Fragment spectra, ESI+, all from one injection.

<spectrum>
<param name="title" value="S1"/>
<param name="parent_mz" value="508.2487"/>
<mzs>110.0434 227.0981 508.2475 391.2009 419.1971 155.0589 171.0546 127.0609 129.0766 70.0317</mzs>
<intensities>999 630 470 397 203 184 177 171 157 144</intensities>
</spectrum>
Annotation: Not annotated. tR 136 s.

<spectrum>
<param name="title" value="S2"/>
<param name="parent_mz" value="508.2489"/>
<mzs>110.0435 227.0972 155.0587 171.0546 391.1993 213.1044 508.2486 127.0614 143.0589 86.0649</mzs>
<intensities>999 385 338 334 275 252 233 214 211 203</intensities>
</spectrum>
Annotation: Not annotated. tR 138 s.

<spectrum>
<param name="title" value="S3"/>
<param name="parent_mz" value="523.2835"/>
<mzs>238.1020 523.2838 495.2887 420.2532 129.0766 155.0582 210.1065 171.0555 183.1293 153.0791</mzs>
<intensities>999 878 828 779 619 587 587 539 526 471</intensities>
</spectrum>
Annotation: Precursor loses CO to 495.2887. tR 138 s.

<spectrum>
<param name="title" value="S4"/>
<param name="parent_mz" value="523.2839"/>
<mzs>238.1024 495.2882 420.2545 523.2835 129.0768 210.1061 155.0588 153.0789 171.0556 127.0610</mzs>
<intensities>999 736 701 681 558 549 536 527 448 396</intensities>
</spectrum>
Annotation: Precursor loses CO to 495.2882. tR 140 s.

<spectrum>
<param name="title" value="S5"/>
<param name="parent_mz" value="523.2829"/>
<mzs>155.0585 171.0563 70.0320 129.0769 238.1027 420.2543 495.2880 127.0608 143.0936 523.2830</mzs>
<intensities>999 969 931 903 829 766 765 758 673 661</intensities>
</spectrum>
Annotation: Precursor loses CO to 495.2880. tR 143 s.

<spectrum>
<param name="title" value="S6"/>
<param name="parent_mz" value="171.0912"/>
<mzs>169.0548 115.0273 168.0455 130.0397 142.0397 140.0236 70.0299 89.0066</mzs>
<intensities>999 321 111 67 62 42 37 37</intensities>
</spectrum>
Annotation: Precursor loses C4H8 to 115.0273. tR 153 s.

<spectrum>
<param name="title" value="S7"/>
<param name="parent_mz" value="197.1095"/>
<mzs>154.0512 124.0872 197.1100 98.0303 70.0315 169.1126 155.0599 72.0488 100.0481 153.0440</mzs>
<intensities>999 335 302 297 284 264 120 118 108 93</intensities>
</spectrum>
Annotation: No confident match or formula. tR 224 s.

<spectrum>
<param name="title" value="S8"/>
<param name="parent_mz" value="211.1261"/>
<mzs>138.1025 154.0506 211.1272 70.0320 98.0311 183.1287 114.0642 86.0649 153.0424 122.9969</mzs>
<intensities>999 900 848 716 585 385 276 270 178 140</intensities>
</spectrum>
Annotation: No confident match or formula. tR 232 s.

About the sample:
Species: Staphylococcus sp.
Acquired on: impact HD
Medium: TSB
Setting: human skin isolate
Material: culture extract of skin isolate
Extract: SPE HLB, 100% MeOH elution
Dataset: Human Skin Microbiome Isolates
Keywords: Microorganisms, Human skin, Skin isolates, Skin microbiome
